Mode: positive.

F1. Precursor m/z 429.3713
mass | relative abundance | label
149.0972 | 201 | C10H13O+
163.1093 | 202 | 
165.0909 | 1000 | C10H13O2+
166.0932 | 131 | 
175.1107 | 109 | C12H15O+
177.0908 | 284 | C11H13O2+
191.1064 | 337 | C12H15O2+
205.1230 | 249 | C13H17O2+
219.1360 | 150 | 
429.3719 | 129 | C29H49O2+ (precursor)
Assignment: Ion C29H49O2+, likely [M+H]+ of C29H48O2; structure open. Class: Prenol lipids. tR 9.1 min.
Candidates for C29H48O2 [M+H]+, with the chance of each: C=C(C)CCCC(C)CCCC(C)CCCC1(C)CCc2c(C)c(O)c(C)c(C)c2O1 (30%); C=C(C)C(CCC(C)CCCC(C)C)CCC1(C)CCc2c(C)c(O)c(C)c(C)c2O1 (3%); something else (67%)

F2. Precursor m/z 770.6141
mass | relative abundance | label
228.0909 | 153 | 
273.2566 | 299 | C20H33+
276.2707 | 265 | C19H34N+
277.2756 | 138 | 
290.2823 | 1000 | C20H36N+
291.2868 | 240 | 
421.2553 | 121 | 
477.3275 | 200 | 
572.5291 | 168 | C34H70NO5+
666.5258 | 217 | C39H72NO7+
Assignment: Best ion formula, uncertain: C44H84NO9+. tR 9.6 min.

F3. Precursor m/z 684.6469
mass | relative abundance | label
202.0713 | 169 | 
264.2712 | 156 | 
265.2439 | 158 | 
265.2656 | 162 | 
282.2779 | 1000 | C18H36NO+
283.2841 | 134 | 
300.2891 | 346 | C18H38NO2+
355.0695 | 171 | 
666.6367 | 527 | C42H84NO4+ (H2O lost)
667.6406 | 163 | 
Assignment: Probably Cer 42:0;O4, C42H85NO5, as [M+H]+. tR 9.3 min.

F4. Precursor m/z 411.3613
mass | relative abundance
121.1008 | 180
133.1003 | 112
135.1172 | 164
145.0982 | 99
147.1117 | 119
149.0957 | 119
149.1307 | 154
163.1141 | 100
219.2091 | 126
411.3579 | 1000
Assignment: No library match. No confident formula. Small ions: 147.1117 C6H15N2O2+, 135.1172 C10H15+. tR 9.7 min.

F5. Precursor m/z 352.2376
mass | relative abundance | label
135.1154 | 84 | 
159.0759 | 91 | 
191.1305 | 112 | C12H17NO+•
212.0824 | 230 | C12H10N3O+
238.1281 | 115 | 
267.1274 | 140 | 
282.1609 | 943 | C17H20N3O+ (C5H10 lost)
283.1624 | 417 | 
286.0705 | 132 | 
352.2362 | 1000 | C22H30N3O+ (precursor)
Assignment: [M+H]+ of C22H29N3O, probably CCC(C)(C)c1cc(-n2nc3ccccc3n2)c(O)c(C(C)(C)CC)c1. tR 8.9 min.
Candidates for C22H29N3O [M+H]+, with the chance of each: CCC(C)(C)c1cc(-n2nc3ccccc3n2)c(O)c(C(C)(C)CC)c1 (83%); something else (17%)

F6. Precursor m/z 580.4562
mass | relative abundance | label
107.0475 | 123 | 
150.0913 | 156 | C9H12NO+
163.1114 | 325 | C11H15O+
190.1189 | 312 | 
192.1367 | 397 | 
218.1151 | 171 | 
220.0959 | 332 | C12H14NO3+
236.1261 | 232 | 
262.1059 | 269 | C14H16NO4+
264.1227 | 1000 | C14H18NO4+
Assignment: Best ion formula, uncertain: C34H62NO6+. This ion alone may not settle the call. tR 8.9 min.

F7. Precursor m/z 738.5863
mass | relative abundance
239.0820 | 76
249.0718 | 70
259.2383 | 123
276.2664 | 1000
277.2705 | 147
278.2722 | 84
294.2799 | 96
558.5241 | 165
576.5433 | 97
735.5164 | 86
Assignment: Ion formula C43H80NO8+; adduct and structure open. tR 9.3 min.

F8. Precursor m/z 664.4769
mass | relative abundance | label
248.1654 | 91 | C15H22NO2+
278.1387 | 237 | C15H20NO4+
290.2082 | 153 | 
380.2097 | 184 | C20H30NO6+
440.2280 | 206 | C22H34NO8+
492.3324 | 292 | C28H46NO6+
552.3546 | 488 | C30H50NO8+
553.3672 | 104 | 
622.0537 | 90 | 
664.4743 | 1000 | C38H66NO8+ (precursor)
Assignment: Best ion formula, uncertain: C38H66NO8+. This scan alone may not settle the call. tR 9.1 min.

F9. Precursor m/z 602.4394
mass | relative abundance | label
376.1644 | 32 | 
378.1888 | 70 | C18H29NNaO6+
432.2460 | 45 | C23H37NaO6+•
488.3114 | 66 | C27H45NaO6+•
489.2955 | 38 | 
490.3167 | 237 | C26H45NNaO6+
491.3198 | 72 | 
492.3199 | 31 | 
600.4201 | 165 | 
602.4378 | 1000 | C34H61NNaO6+ (precursor)
Assignment: Best ion formula, uncertain: C34H61NNaO6+. tR 8.9 min.

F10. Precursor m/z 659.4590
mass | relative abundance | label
239.0961 | 159 | C15H13NO2+•
269.1477 | 88 | 
333.1436 | 97 | 
334.1377 | 123 | 
417.2711 | 125 | C22H38N2NaO4+
547.3439 | 160 | 
577.4569 | 153 | 
599.4361 | 250 | C34H60N2NaO5+ (C2H4O2 lost)
657.4467 | 136 | 
659.4601 | 1000 | C36H64N2NaO7+ (precursor)
Assignment: Best ion formula, uncertain: C36H64N2NaO7+. This spectrum alone may not be enough to confirm it. tR 8.6 min.

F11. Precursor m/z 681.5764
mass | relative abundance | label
106.0664 | 119 | C7H8N+
192.1360 | 391 | 
225.0880 | 120 | C10H13N2O4+
234.1279 | 132 | C17H16N+
264.1235 | 1000 | C14H18NO4+
264.2679 | 183 | C18H34N+
282.1323 | 131 | C14H20NO5+
282.2738 | 207 | 
301.2928 | 157 | 
666.6317 | 140 | 
Assignment: Best ion formula, uncertain: C40H77N2O6+. tR 9.6 min.

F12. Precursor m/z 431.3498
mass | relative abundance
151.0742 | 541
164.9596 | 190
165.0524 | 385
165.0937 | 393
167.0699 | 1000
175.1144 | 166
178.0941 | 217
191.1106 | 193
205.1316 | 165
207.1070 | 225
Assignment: Best ion formula, uncertain: C28H47O3+. Some main peaks are unassigned, so the spectrum may be mixed. tR 9.3 min.

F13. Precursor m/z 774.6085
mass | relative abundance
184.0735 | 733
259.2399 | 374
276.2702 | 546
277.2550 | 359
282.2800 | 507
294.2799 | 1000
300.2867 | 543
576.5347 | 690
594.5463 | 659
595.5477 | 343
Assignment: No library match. No confident formula. Neutral losses: C6H12O6 to 594.5463. tR 8.6 min.

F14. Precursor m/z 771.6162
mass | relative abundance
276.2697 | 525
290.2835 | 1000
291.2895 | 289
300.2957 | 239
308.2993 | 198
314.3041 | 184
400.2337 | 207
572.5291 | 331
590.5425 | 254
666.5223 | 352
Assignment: Best ion formula, uncertain: C44H84NO9+. The selected precursor is its M+1 isotope peak. tR 9.6 min.

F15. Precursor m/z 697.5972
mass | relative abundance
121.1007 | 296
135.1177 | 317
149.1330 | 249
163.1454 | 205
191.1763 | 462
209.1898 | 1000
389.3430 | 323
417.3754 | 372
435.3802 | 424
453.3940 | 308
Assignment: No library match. No confident formula. Small ions: 149.1330 C11H17+, 135.1177 C10H15+. tR 9.6 min.

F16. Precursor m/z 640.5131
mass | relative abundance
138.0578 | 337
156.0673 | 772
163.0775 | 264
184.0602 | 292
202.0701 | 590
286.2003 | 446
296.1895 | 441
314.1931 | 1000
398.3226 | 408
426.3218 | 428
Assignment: Best ion formula, uncertain: C37H70NO7+. tR 9.4 min.

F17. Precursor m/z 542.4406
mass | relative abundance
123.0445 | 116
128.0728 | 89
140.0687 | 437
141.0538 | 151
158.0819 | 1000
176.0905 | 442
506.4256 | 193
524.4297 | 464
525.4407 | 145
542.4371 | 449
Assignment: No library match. No confident formula. Neutral losses: H2O to 524.4297. tR 8.6 min.

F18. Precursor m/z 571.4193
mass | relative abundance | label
139.0757 | 313 | C8H11O2+
161.1372 | 112 | 
167.0702 | 347 | C9H11O3+
185.0804 | 231 | C9H13O4+
193.0454 | 138 | 
194.0506 | 111 | 
195.0630 | 489 | 
213.0748 | 1000 | C10H13O5+
214.0689 | 144 | 
554.4724 | 169 | 
Assignment: Best ion formula, uncertain: C32H59O8+. This ion alone may not settle the call. tR 8.7 min.

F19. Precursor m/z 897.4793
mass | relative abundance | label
163.1093 | 250 | 
205.1239 | 176 | C13H17O2+
471.2316 | 125 | C34H31O2+
563.2269 | 1000 | C32H35O9+
564.2312 | 356 | 
565.2313 | 177 | 
619.2920 | 281 | C36H43O9+
620.2963 | 187 | C36H44O9+•
675.3474 | 410 | 
676.3538 | 185 | 
Assignment: Best ion formula, uncertain: C53H69O12+. tR 9.2 min.
Candidates for C53H68O12 [M+H]+, with the chance of each: CC(C)(C)c1cc(CCC(=O)OCC(COC(=O)CCc2ccc(O)cc2)(COC(=O)CCc2ccc(O)cc2)COC(=O)CCc2cc(C(C)(C)C)c(O)c(C(C)(C)C)c2)ccc1O (in silico) (14%); something else (86%)

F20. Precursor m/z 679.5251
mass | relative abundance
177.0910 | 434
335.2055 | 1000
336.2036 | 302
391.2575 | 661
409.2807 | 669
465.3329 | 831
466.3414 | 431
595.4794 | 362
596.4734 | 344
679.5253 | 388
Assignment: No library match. Ranked ion formulas (unconfirmed): C39H71N2O7+ (88% of fragment height). tR 9.2 min.

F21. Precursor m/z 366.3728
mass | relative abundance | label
284.2957 | 1000 | C18H38NO+ (C6H10 lost)
285.3031 | 161 | 
366.3737 | 151 | C24H48NO+ (precursor)
Assignment: [M+H]+ of C24H47NO; probably N-cyclohexyloctadecanamide, CCCCCCCCCCCCCCCCCC(=O)NC1CCCCC1 or a near isomer. Class: Fatty Acyls. tR 8.8 min.
Candidates for C24H47NO [M+H]+, with the chance of each: N-cyclohexyloctadecanamide, CCCCCCCCCCCCCCCCCC(=O)NC1CCCCC1 (77%); something else (23%)

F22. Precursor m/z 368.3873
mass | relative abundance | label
110.0965 | 56 | C7H12N+
130.1590 | 262 | C8H20N+
158.9897 | 55 | 
284.2895 | 85 | 
285.2908 | 142 | 
312.3271 | 259 | C20H42NO+ (C4H8 lost)
313.3343 | 68 | 
324.2418 | 59 | 
350.2756 | 55 | 
368.3912 | 1000 | C24H50NO+ (precursor)
Assignment: Best ion formula, uncertain: C24H50NO+. tR 9.3 min.
Candidates for C24H49NO [M+H]+, with the chance of each: N,N-dibutylhexadecanamide, CCCCCCCCCCCCCCCC(=O)N(CCCC)CCCC (10%); something else (90%)

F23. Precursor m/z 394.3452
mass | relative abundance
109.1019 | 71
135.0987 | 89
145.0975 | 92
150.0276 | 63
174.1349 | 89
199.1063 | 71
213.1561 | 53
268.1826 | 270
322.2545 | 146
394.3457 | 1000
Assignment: Best ion formula, uncertain: C28H44N+. This scan alone may not settle the call. tR 9.1 min.

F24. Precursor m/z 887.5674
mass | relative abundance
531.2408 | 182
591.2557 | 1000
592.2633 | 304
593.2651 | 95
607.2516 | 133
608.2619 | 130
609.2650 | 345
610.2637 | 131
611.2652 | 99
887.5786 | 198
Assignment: Best ion formula, uncertain: C55H75N4O6+. tR 8.9 min.

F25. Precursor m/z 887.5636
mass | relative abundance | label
311.1091 | 116 | C22H15O2+
548.2324 | 176 | C34H32N2O5+•
549.2598 | 177 | C36H37O5+
559.2334 | 129 | C34H31N4O4+
591.2592 | 274 | C35H35N4O5+
592.2702 | 158 | C37H38NO6+
608.2667 | 317 | C35H36N4O6+•
609.2684 | 1000 | C35H37N4O6+
610.2723 | 319 | 
887.5648 | 606 | C55H75N4O6+ (precursor)
Assignment: Best ion formula, uncertain: C55H75N4O6+. tR 9.7 min.
Candidates for C55H74N4O6 [M+H]+, with the chance of each: Bacteriochlorophyll B, CC=C1c2cc3[nH]c4c(c3C)C(=O)C(C(=O)OC)c4c3nc(cc4[nH]c(cc(n2)C1C)c(C(C)=O)c4C)C(C)C3CCC(=O)OCC=C(C)CCCC(C)CCCC(C)CCCC(C)C (18%); C=Cc1c2[nH]c(c1C)C=C1NC(=C3c4[nH]c(c(C)c4C(=O)C3C(=O)OC)C=c3[nH]c(c(C=O)c3CC)=C2)C(CCC(=O)OCC=C(C)CCCC(C)CCCC(C)CCCC(C)C)C1C (5%); something else (77%)

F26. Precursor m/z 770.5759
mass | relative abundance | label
138.0903 | 930 | 
156.0998 | 358 | 
261.2221 | 309 | C18H29O+
290.2484 | 1000 | C19H32NO+
291.2513 | 259 | 
300.2938 | 314 | 
308.2585 | 349 | C19H34NO2+
402.3413 | 306 | 
420.3479 | 573 | C26H46NO3+
590.5211 | 312 | 
Assignment: Best ion formula, uncertain: C43H80NO10+. tR 8.6 min.

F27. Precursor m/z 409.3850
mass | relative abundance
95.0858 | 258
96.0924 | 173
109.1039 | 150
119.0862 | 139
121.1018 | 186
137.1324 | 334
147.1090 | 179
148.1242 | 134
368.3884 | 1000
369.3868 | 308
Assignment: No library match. No confident formula. Small ions: 137.1324 C10H17+, 121.1018 C9H13+, 119.0862 C9H11+, 95.0858 C7H11+. tR 9.5 min.

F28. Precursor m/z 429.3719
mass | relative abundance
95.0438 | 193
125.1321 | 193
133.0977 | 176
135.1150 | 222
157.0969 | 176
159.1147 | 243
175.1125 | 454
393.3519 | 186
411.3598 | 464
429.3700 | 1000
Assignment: Ion formula C29H49O2+; adduct and structure open. tR 8.7 min.

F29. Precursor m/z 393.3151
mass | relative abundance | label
149.0205 | 231 | 
175.1546 | 137 | 
209.1348 | 197 | 
253.1603 | 178 | C18H21O+
267.1743 | 180 | C19H23O+
268.1808 | 1000 | C19H24O+•
269.1840 | 286 | 
322.2522 | 134 | 
323.2519 | 132 | 
393.3135 | 621 | C28H41O+ (precursor)
Assignment: Best ion formula, uncertain: C28H41O+. tR 9.1 min.
Candidates for C28H44O3 [M+H-2H2O]+, with the chance of each: Ergosterol peroxide, CC(C)C(C)C=CC(C)C1CCC2C1(C)CCC1C23C=CC2(CC(O)CCC12C)OO3 (19%); 3beta,5alpha-dihydroxyergosta-7,22-dien-6-one, CC(C)C(C)C=CC(C)C1CCC2C3=CC(=O)C4(O)CC(O)CCC4(C)C3CCC21C (7%); something else (74%)

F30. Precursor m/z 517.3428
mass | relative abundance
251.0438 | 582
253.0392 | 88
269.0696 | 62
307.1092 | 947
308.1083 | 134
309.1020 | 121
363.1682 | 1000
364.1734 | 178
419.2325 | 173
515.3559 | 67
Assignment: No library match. Ranked ion formulas (unconfirmed): C33H45N2O3+ (59% of fragment height). tR 8.9 min.

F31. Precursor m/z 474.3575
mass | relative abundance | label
160.1131 | 289 | C11H14N+
206.1187 | 140 | C12H16NO2+
222.1107 | 163 | 
250.1067 | 182 | C13H16NO4+
288.2317 | 1000 | C19H30NO+
289.2376 | 177 | 
316.2201 | 240 | 
362.2347 | 650 | C21H32NO4+
363.2362 | 228 | 
364.2346 | 96 | 
Assignment: Best ion formula, uncertain: C29H48NO4+. Class: Piperidines. tR 8.9 min.

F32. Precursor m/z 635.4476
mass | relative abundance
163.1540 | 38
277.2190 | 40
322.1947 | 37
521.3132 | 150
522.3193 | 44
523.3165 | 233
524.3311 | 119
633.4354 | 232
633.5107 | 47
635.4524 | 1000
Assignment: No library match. No confident formula. tR 9.2 min.

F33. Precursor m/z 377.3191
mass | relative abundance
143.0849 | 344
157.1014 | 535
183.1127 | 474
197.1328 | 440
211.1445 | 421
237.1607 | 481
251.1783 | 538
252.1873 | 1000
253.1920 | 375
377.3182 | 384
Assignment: Best ion formula, uncertain: C28H41+. tR 9.0 min.

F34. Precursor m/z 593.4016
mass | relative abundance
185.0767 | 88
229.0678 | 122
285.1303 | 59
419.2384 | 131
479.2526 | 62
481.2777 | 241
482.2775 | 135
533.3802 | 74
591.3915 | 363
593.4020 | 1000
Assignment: Best ion formula, uncertain: C32H58NaO8+. tR 8.7 min.

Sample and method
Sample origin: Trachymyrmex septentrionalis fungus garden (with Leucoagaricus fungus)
Acquired on: maXis
Latitude and longitude as deposited: 30.48 N, 84.38 W
Method: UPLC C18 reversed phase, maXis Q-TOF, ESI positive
Extract: dichloromethane-methanol 2:1
Setting: Florida (colony collection site)
Health: healthy
Material: fungus garden
Data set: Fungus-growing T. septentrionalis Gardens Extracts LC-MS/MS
Tags: Trachymyrmex septentrionalis
